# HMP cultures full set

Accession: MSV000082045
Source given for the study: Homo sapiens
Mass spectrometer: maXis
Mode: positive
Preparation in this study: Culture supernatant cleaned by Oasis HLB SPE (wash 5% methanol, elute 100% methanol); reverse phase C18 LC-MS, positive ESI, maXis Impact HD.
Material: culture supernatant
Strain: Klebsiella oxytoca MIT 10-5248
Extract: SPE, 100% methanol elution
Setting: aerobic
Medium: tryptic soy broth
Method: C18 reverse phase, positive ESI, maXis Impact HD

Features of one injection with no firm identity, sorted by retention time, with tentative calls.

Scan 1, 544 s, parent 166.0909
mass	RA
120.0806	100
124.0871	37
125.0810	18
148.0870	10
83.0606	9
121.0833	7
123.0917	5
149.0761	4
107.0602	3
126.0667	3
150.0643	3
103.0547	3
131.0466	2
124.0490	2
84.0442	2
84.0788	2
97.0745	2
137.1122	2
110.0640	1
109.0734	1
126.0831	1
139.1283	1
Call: Unknown.

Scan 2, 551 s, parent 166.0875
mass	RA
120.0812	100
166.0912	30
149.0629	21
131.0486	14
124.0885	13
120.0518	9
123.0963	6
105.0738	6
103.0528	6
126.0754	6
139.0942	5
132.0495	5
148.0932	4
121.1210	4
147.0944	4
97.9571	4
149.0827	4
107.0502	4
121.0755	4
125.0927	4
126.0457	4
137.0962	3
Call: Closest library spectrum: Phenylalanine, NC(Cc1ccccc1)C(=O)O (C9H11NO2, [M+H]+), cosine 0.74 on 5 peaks; too weak to name it. Losses from the precursor: CH2O2 to 120.0812. Low-mass fragments fit 120.0812 C8H10N+.

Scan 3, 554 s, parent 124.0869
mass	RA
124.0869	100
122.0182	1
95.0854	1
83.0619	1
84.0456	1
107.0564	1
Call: Composition C6H10N3+; not identified further.

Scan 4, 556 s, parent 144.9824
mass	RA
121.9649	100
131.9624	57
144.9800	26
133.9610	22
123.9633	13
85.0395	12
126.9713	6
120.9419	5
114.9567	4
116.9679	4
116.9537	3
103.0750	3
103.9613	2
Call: Reads as inorganic or metal-containing ion. Estimated probability 0.80.

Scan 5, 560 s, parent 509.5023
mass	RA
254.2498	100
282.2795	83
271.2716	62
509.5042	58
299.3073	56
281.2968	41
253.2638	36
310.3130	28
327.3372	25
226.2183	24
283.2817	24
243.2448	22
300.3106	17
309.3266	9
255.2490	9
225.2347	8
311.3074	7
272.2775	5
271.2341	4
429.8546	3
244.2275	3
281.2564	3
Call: Composition C32H65N2O2+; not identified further. A better scan would help confirm this.

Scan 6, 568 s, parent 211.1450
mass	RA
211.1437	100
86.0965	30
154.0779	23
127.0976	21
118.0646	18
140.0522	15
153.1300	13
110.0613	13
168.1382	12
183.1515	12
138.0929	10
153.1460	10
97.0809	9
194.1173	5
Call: Best ion formula, uncertain: C11H19N2O2+.

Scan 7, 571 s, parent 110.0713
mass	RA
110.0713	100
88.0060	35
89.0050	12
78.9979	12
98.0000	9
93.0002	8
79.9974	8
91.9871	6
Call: Best ion formula, uncertain: C5H8N3+. A better scan would help confirm this.

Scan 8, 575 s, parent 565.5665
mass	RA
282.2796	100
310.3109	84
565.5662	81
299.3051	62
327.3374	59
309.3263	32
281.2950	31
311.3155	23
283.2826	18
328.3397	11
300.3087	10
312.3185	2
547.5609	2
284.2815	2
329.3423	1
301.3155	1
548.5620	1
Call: Assigned ions: 327.3374 C20H43N2O+, 310.3109 C20H40NO+, 299.3051 C18H39N2O+, 282.2796 C18H36NO+. Likely N-[2-(hexadecanoylamino)ethyl]octadecanamide, CCCCCCCCCCCCCCCCCC(=O)NCCNC(=O)CCCCCCCCCCCCCCC or a close isomer (C36H72N2O2, [M+H]+). Likely class: Fatty Acyls. Estimated probability 0.73.
Candidates for C36H72N2O2 [M+H]+, with the chance of each: N-[2-(hexadecanoylamino)ethyl]octadecanamide, CCCCCCCCCCCCCCCCCC(=O)NCCNC(=O)CCCCCCCCCCCCCCC, p=0.73; something else, p=0.27

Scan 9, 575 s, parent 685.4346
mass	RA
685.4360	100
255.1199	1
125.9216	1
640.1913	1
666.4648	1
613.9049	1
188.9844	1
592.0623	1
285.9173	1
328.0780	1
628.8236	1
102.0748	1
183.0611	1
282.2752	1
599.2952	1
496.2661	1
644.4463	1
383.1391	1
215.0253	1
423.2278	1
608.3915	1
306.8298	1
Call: Best ion formula, uncertain: C42H63NaO4P+. A better scan would help confirm this.

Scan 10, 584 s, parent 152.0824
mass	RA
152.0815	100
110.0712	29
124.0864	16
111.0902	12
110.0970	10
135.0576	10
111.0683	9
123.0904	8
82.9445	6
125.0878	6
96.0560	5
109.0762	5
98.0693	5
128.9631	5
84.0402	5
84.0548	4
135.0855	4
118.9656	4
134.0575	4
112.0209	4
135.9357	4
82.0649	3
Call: Ion C7H10N3O+, likely [M+H]+ of C7H9N3O; structure open.

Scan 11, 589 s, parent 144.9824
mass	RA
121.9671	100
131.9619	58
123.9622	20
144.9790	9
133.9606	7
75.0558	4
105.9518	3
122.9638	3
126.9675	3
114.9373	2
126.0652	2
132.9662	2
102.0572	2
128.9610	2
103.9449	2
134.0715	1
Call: Reads as inorganic or metal-containing ion. Estimated probability 0.80.

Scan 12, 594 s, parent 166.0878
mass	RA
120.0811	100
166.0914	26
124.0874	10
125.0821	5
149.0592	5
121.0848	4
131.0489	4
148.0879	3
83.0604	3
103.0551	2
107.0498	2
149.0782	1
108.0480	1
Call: Losses from the precursor: CH2O2 to 120.0811. Low-mass fragments fit 120.0811 C8H10N+.

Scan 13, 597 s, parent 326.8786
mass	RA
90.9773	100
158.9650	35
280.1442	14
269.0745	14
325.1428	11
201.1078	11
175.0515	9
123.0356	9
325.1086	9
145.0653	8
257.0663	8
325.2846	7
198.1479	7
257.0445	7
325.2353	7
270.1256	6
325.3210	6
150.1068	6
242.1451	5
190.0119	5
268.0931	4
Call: Probably not a sample metabolite as such: salt cluster ion, C2H4O4Cl2F3Na3K+. A better scan would help confirm this. Estimated probability 0.90.

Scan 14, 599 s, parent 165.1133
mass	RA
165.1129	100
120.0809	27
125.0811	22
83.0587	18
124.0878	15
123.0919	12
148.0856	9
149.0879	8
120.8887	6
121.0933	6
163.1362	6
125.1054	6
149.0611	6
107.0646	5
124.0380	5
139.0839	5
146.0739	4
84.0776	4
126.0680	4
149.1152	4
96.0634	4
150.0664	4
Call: Fragment formulas: 148.0856 C8H10N3+, 125.0811 C5H9N4+, 124.0878 C6H10N3+, 123.0919 C7H11N2+. Best ion formula, uncertain: C8H13N4+.

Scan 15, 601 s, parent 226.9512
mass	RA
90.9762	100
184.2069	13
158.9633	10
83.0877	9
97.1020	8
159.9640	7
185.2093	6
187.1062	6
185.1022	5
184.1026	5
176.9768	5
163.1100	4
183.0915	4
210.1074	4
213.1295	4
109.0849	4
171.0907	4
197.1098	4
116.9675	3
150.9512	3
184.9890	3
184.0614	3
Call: Probably not a sample metabolite as such: salt cluster ion, C3H3O6Na4+. Estimated probability 0.97.
